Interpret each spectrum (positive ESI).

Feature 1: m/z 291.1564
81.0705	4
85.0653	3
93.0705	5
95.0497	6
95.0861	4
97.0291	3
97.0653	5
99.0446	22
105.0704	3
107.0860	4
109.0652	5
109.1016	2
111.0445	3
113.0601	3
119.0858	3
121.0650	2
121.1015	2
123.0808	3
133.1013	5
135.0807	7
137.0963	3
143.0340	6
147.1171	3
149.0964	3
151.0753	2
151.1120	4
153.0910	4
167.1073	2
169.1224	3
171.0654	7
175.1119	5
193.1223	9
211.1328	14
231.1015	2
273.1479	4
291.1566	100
Likely formula C15H24O4 ([M+Na]+, ion C15H24NaO4+). Eluted at 420 s.

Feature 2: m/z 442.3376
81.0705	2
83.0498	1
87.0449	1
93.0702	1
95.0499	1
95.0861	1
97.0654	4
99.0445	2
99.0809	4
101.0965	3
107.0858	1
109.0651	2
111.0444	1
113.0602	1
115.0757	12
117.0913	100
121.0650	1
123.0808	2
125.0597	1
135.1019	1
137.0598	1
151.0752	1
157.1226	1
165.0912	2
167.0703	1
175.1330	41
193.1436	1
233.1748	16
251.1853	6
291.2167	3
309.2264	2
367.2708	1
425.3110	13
[M+NH4]+ of C21H44O8, probably PPG (7), CC(O)COC(C)COC(C)COC(C)COC(C)COC(C)COC(C)CO. Class: Organooxygen compounds. Eluted at 422 s.
Structure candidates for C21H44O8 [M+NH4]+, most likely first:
- PPG (7), CC(O)COC(C)COC(C)COC(C)COC(C)COC(C)COC(C)CO: 0.75
- CC(O)COCC(C)OCC(C)OCC(C)OCC(C)OCC(C)OCC(C)O: 0.04
- something else: 0.21

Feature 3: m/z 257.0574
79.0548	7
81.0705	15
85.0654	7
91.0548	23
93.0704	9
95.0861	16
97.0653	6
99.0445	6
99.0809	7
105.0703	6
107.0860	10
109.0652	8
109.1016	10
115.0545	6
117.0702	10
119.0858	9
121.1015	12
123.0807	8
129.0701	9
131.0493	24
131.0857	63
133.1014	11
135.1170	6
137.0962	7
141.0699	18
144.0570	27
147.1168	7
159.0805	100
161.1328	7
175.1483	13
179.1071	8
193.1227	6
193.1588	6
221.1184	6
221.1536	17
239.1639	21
Ranked ion formulas (unconfirmed): C11H14O5P+ 0.56; C12H14ClO4+ 0.25. If right, neutral C11H13O5P, [M+H]+. Under C11H14O5P+: fragment formulas: 159.0805 C11H11O+, 141.0699 C11H9+, 131.0857 C10H11+, 131.0493 C9H7O+, 95.0861 C7H11+, 91.0548 C7H7+. Losses from the precursor: H3PO4 to 159.0805. Eluted at 425 s.

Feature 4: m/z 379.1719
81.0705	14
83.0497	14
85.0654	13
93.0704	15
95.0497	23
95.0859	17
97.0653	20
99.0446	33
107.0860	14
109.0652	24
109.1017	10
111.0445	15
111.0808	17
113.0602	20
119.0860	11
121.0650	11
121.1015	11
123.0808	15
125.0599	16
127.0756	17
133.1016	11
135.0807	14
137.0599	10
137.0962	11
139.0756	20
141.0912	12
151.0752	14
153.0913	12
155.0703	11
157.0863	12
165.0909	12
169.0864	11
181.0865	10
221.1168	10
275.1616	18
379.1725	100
Ranked ion formulas (unconfirmed): C16H31N2O4S2+ 0.29; C15H27N2O9+ 0.11. By mass alone: 109.0652 C7H9O+, 99.0446 C5H7O2+, 95.0497 C6H7O+. Eluted at 426 s.

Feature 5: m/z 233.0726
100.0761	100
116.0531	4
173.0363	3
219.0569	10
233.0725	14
Best ion formula, uncertain: C13H14O2P+. This scan alone may not settle the call. Some main peaks are unassigned, so the spectrum may be mixed. Eluted at 431 s.

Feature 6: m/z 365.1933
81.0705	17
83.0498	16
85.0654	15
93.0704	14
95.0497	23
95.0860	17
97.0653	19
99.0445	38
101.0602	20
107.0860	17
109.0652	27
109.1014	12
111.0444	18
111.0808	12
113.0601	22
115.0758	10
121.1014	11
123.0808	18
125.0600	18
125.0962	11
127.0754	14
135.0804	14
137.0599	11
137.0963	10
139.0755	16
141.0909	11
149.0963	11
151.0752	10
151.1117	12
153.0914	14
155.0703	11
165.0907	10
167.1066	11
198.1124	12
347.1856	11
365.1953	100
Likely formula C18H30O6 ([M+Na]+, ion C18H30NaO6+). Eluted at 432 s.

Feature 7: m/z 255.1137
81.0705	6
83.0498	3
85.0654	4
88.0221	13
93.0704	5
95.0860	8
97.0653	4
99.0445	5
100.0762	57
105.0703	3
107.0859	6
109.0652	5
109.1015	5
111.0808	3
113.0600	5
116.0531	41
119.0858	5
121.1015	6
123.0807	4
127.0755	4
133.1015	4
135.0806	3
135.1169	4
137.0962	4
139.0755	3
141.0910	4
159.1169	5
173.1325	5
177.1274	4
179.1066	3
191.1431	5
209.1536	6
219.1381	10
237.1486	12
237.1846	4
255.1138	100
Losses from the precursor: HCl to 219.1381. By mass alone: 100.0762 C5H10NO+, 95.0860 C7H11+, 81.0705 C6H9+. Eluted at 432 s.

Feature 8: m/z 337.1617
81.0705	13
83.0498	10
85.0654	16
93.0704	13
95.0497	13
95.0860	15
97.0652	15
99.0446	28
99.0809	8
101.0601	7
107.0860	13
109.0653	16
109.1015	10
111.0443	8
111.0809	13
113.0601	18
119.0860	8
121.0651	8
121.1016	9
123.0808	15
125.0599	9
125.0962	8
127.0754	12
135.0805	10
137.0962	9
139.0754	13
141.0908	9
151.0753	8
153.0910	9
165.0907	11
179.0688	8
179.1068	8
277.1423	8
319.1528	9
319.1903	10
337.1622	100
Best ion formula, uncertain: C16H26NaO6+. This ion alone may not settle the call. Eluted at 432 s.

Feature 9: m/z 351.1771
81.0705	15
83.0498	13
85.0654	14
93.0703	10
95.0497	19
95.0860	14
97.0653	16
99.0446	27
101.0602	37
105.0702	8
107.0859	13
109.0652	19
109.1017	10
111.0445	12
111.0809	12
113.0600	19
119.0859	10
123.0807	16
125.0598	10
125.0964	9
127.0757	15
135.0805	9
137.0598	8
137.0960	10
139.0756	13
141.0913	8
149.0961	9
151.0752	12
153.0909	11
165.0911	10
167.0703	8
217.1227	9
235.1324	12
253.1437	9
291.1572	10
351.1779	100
Best ion formula, uncertain: C17H28NaO6+. This ion alone may not settle the call. Eluted at 433 s.

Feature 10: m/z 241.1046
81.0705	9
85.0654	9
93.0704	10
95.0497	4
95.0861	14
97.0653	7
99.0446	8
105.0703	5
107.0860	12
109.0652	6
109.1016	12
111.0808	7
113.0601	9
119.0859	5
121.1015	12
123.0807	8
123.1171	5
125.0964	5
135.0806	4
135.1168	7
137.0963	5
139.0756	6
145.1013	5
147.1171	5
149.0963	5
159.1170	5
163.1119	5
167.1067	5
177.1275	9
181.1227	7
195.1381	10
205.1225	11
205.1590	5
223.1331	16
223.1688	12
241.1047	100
Peaks explained: 113.0601 C6H9O2+, 109.1016 C8H13+, 107.0860 C8H11+, 95.0861 C7H11+, 93.0704 C7H9+, 81.0705 C6H9+. Best ion formula, uncertain: C10H18NaO5+. Eluted at 434 s.

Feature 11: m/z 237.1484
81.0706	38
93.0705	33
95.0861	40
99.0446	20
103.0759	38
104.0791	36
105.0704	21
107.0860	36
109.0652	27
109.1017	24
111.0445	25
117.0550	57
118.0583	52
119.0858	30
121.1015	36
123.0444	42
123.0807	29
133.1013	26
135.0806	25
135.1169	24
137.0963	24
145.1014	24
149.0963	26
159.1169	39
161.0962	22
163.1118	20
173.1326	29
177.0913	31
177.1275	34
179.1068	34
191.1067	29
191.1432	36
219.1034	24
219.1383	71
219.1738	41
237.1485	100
Main product ions: 219.1383 C14H19O2+, 123.0444 C7H7O2+, 117.0550 C5H9O3+, 95.0861 C7H11+. Likely formula C14H20O3 ([M+H]+, ion C14H21O3+). Eluted at 438 s.

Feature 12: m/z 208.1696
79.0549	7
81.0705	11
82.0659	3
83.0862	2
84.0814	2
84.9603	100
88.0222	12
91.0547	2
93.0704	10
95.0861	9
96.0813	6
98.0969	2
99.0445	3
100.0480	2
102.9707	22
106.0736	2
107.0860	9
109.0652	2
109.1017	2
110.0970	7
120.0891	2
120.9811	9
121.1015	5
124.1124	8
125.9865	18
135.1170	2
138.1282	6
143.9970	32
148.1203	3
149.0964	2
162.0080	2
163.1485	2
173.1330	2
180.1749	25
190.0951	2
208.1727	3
Best ion formula, uncertain: C13H22NO+. Some main peaks are unassigned, so the spectrum may be mixed. Eluted at 441 s.

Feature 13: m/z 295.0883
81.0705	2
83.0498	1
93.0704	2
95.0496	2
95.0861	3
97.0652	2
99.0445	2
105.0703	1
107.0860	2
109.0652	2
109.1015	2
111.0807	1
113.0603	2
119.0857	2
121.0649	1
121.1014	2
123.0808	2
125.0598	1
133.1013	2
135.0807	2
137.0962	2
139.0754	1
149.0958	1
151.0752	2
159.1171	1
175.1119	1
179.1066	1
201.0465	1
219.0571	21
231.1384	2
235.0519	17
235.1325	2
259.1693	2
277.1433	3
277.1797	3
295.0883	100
Best ion formula, uncertain: C18H16O2P+. Eluted at 442 s.

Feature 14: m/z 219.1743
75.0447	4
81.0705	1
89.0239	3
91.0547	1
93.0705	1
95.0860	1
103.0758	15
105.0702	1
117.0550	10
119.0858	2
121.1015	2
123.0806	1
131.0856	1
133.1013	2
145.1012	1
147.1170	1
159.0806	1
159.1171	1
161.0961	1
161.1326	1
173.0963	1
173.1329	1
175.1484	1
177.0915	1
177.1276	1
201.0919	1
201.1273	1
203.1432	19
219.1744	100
The ion is C15H23O+. This scan alone may not settle the call. Eluted at 443 s.

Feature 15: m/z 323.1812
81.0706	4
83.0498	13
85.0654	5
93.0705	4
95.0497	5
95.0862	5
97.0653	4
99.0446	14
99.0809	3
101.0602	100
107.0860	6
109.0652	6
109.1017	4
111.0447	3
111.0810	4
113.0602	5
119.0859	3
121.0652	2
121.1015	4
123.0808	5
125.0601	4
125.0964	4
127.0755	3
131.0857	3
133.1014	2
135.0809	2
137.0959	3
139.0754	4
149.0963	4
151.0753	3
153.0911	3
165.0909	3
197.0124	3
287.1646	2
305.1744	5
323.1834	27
By mass alone: 101.0602 C5H9O2+, 99.0446 C5H7O2+, 83.0498 C5H7O+. Eluted at 447 s.

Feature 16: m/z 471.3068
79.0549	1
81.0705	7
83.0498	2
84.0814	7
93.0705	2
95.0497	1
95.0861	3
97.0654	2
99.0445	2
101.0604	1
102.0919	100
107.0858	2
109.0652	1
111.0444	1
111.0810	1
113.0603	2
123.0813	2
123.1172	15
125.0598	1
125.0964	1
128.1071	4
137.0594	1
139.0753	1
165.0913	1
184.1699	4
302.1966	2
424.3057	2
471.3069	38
Best ion formula, uncertain: C24H43N2O7+. Eluted at 452 s.

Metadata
Organism listed for the study: Lingulodinium
Acquired on: Q Exactive
Study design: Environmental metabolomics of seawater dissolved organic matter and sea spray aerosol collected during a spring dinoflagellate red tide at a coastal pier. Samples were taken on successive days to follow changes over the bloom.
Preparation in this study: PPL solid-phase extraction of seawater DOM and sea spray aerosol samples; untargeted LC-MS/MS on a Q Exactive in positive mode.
Method: positive mode
Material: sea spray aerosol (PPL extracted)
Setting: coastal pier, red tide bloom
Data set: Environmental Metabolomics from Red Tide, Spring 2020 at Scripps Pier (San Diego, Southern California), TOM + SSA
Tags: DOM, TOM, Environmental Metabolomics, Sea Spray Aerosols, Red Tide, Dinoflagelate
